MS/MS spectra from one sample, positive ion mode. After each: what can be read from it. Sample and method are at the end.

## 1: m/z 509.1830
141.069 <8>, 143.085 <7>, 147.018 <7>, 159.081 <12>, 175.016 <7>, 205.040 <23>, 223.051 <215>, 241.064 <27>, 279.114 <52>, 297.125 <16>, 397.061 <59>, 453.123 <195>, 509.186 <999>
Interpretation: Likely metal adduct ion. Retention time: 4.7 min.

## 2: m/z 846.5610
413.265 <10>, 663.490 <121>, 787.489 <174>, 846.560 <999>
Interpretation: Likely formula C46H82NO9P ([M+Na]+, ion C46H82NNaO9P+). Class: Glycerophospholipids. Retention time: 5.0 min.
Peak assignments: m/z 787.489 C43H73NaO9P+ (loss of C3H9N) | m/z 846.560 precursor

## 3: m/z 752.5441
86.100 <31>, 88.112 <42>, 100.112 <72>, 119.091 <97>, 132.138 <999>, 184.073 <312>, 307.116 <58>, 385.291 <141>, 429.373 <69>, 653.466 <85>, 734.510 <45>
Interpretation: Fragments with one fitting formula: 132.138 C7H18NO+, 100.112 C6H14N+. Ranked ion formulas (unconfirmed): C46H74NO7+, score 0.19. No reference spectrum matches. Retention time: 5.1 min.

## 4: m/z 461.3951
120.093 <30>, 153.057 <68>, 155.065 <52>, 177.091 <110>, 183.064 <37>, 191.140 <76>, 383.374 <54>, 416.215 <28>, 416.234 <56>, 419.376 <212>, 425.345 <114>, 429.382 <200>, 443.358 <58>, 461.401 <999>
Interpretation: Best ion formula, uncertain: C30H53O3+. Another ion of the same compound would help confirm this. Retention time: 5.1 min.

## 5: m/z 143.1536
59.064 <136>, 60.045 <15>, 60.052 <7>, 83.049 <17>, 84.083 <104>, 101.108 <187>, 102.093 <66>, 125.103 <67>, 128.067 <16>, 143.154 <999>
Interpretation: Best ion formula, uncertain: C8H19N2+. Another ion of the same compound would help confirm this. Retention time: 5.2 min.

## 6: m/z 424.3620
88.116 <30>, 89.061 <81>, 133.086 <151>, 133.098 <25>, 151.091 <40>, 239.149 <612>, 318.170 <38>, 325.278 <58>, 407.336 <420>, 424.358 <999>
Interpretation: Mass differences fit NH3 to 407.336. Fragments with one fitting formula: 89.061 C4H9O2+. No confident formula. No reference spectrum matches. Retention time: 5.2 min.

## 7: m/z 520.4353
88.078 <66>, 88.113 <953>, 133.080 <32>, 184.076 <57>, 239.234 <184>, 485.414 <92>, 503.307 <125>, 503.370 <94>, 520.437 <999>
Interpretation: Fragments with one fitting formula: 88.113 C5H14N+. Ranked ion formulas (unconfirmed): C32H58NO4+, score 0.45. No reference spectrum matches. Retention time: 5.2 min.

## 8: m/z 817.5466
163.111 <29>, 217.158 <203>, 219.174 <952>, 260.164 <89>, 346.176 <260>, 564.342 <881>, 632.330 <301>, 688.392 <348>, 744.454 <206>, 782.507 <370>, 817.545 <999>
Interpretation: Likely formula C48H69N3O7 ([M+NH4]+, ion C48H73N4O7+). Class: Benzene and substituted derivatives. Retention time: 5.2 min.
Peak assignments: m/z 217.158 C15H21O+ | m/z 219.174 C15H23O+ | m/z 260.164 C16H22NO2+ | m/z 346.176 C18H24N3O4+ | m/z 564.342 C33H46N3O5+ | m/z 632.330 C36H46N3O7+ | m/z 688.392 C40H54N3O7+ | m/z 744.454 C44H62N3O7+ (loss of C4H11N) | m/z 782.507 C48H68N3O6+ (loss of H2O + NH3) | m/z 817.545 precursor
Possible structures for C48H69N3O7 [M+NH4]+ (probability): CC(C)(C)c1cc(Cn2c(=O)n(Cc3cc(C(C)(C)C)c(O)c(C(C)(C)C)c3)c(=O)n(C(O)c3cc(C(C)(C)C)c(O)c(C(C)(C)C)c3)c2=O)cc(C(C)(C)C)c1O (in silico): 0.12 | CC(C)(C)c1cc(Cn2c(=O)n(Cc3cc(C(C)(C)C)c(O)c(C(C)(C)C)c3)c(=O)n(Cc3cc(C(C)(C)C)c(O)c(C(C)(C)CO)c3)c2=O)cc(C(C)(C)C)c1O (in silico): 0.04 | not listed: 0.84

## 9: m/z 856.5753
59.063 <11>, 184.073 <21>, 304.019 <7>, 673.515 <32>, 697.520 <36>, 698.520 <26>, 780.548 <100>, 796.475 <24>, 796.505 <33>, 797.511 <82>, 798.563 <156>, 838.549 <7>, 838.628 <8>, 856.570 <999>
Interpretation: Composition C44H83NNaO13+; not identified further. Another ion of the same compound would help confirm this. Retention time: 5.2 min.

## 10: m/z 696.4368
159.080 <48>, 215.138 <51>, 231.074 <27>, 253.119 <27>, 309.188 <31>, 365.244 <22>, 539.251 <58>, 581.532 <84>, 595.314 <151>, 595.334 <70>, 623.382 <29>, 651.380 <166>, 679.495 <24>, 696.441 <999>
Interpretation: Mass differences fit C2H7N to 651.380. No confident formula. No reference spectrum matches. Retention time: 5.3 min.

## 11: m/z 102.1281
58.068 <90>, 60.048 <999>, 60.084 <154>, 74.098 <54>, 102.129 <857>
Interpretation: Best ion formula, uncertain: C6H16N+. Retention time: 5.4 min.

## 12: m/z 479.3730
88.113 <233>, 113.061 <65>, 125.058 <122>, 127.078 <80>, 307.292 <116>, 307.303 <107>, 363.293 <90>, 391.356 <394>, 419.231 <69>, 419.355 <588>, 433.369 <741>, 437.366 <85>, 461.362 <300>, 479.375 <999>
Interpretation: Mass differences fit C2H2O to 437.366, CH2O2 to 433.369, C2H4O2 to 419.355. Fragments with one fitting formula: 88.113 C5H14N+. No confident formula. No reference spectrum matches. Retention time: 5.4 min.

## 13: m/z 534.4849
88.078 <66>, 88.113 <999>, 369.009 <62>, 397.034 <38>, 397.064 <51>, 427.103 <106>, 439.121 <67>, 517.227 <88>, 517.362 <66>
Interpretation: Fragments with one fitting formula: 88.113 C5H14N+. Ranked ion formulas (unconfirmed): C34H64NO3+, score 0.08. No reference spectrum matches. Retention time: 5.5 min.

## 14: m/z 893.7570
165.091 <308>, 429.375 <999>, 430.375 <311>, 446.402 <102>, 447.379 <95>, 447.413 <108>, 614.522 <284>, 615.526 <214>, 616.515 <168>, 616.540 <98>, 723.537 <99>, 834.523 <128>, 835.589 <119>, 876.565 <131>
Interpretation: Best ion formula, uncertain: C58H101O6+. Retention time: 5.5 min.

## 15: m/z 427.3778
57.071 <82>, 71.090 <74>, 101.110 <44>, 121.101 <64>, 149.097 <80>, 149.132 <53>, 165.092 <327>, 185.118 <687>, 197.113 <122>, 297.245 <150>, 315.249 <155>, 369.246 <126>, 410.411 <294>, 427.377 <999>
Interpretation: Best ion formula, uncertain: C26H51O4+. A better scan would help confirm this. Retention time: 5.5 min.

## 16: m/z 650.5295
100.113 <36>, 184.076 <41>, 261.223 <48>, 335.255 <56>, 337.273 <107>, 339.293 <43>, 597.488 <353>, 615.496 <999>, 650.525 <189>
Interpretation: Likely formula C39H68O6 ([M+NH4]+, ion C39H72NO6+). Class: Glycerolipids. Retention time: 5.5 min.
Peak assignments: m/z 184.076 C12H10NO+ | m/z 261.223 C18H29O+ | m/z 337.273 C21H37O3+ | m/z 597.488 C39H65O4+ (loss of 2 H2O + NH3) | m/z 615.496 C39H67O5+ (loss of H2O + NH3)

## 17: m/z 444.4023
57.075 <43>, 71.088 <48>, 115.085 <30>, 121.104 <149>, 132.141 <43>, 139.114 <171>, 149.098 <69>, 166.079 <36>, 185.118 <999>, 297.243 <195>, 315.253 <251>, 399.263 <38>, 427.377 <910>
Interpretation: Best ion formula, uncertain: C26H54NO4+. Another ion of the same compound would help confirm this. Retention time: 5.6 min.
Peak assignments: m/z 185.118 C10H17O3+ | m/z 315.253 C18H35O4+ | m/z 427.377 C26H51O4+ (loss of NH3)

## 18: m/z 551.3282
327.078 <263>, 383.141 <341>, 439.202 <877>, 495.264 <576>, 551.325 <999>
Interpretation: Tentatively bis(2,4-ditert-butylphenyl) phenyl phosphate, CC(C)(C)c1ccc(OP(=O)(Oc2ccccc2)Oc2ccc(C(C)(C)C)cc2C(C)(C)C)c(C(C)(C)C)c1 (C34H47O4P, [M+H]+). Class: Organic phosphoric acids and derivatives. Retention time: 5.6 min.
Peak assignments: m/z 327.078 C18H16O4P+ | m/z 383.141 C22H24O4P+ | m/z 439.202 C26H32O4P+ | m/z 495.264 C30H40O4P+ (loss of C4H8) | m/z 551.325 precursor
Possible structures for C34H47O4P [M+H]+ (probability): bis(2,4-ditert-butylphenyl) phenyl phosphate, CC(C)(C)c1ccc(OP(=O)(Oc2ccccc2)Oc2ccc(C(C)(C)C)cc2C(C)(C)C)c(C(C)(C)C)c1: 0.55 | not listed: 0.45

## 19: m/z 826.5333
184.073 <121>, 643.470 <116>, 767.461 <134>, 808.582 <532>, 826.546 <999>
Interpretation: Composition C46H78NNaO8P+; not identified further. A better scan would help confirm this. Retention time: 5.8 min.

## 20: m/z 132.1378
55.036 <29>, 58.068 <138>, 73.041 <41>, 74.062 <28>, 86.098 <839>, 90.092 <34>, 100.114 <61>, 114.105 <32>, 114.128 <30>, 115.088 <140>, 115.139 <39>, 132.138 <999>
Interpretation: Composition C7H18NO+; not identified further. A better scan would help confirm this. Much of the strong signal is not assigned to this ion. Retention time: 5.9 min.

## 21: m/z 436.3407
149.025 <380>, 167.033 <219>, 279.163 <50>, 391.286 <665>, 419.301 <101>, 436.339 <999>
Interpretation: Likely formula C26H42O4 ([M+NH4]+, ion C26H46NO4+). Retention time: 5.9 min.

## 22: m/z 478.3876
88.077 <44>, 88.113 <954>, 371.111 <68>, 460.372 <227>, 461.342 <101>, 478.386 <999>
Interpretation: Best ion formula, uncertain: C29H52NO4+. Class: Steroids and steroid derivatives. Retention time: 5.9 min.
Peak assignments: m/z 88.077 C4H10NO+ | m/z 88.113 C5H14N+ | m/z 478.386 precursor

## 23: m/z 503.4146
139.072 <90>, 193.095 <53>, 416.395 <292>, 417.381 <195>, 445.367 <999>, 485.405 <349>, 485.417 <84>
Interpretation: Mass differences fit H2O to 485.405. Ranked ion formulas (unconfirmed): C26H55N4O5+, score 0.79. If right, neutral C26H54N4O5, [M+H]+. If C26H55N4O5+: fragments: 485.405 C26H53N4O4+, 445.367 C24H49N2O5+, 417.381 C22H49N4O3+, 139.072 C3H11N2O4+. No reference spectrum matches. Retention time: 5.9 min.

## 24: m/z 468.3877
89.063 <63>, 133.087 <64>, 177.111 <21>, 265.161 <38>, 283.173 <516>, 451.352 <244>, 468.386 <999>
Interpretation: Composition C24H54NO7+; not identified further. A better scan would help confirm this. Retention time: 5.9 min.

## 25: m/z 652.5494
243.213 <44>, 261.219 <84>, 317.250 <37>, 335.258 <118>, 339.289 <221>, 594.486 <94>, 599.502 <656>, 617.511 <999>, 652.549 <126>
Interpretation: Best ion formula, uncertain: C39H74NO6+. Retention time: 5.9 min.
Peak assignments: m/z 243.213 C18H27+ | m/z 335.258 C21H35O3+ | m/z 339.289 C21H39O3+ | m/z 599.502 C39H67O4+ (loss of 2 H2O + NH3) | m/z 617.511 C39H69O5+ (loss of H2O + NH3) | m/z 652.549 precursor

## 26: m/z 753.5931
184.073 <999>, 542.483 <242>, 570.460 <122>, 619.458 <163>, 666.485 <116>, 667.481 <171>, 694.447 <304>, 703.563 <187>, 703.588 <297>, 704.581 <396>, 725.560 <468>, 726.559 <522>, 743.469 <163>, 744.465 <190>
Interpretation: A weak lead: SM 38:4;O2, C43H81N2O6P, [M+H]+. Retention time: 5.9 min.

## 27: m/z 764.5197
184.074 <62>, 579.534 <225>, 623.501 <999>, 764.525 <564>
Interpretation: Composition C43H75NO8P+; not identified further. Retention time: 6.3 min.

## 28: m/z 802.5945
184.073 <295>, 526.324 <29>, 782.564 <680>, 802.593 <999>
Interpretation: Best ion formula, uncertain: C44H85NO9P+. A better scan would help confirm this. Retention time: 6.3 min.

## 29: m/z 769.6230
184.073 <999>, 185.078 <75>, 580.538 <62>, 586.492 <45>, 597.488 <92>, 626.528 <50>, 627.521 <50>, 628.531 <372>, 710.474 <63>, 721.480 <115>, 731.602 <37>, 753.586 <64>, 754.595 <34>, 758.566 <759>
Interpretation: Best ion formula, uncertain: C44H86N2O6P+. Retention time: 6.6 min.
Peak assignments: m/z 184.073 C5H15NO4P+ | m/z 626.528 C37H73NO4P+ | m/z 627.521 C36H72N2O4P+ | m/z 753.586 C43H82N2O6P+ (loss of CH4)

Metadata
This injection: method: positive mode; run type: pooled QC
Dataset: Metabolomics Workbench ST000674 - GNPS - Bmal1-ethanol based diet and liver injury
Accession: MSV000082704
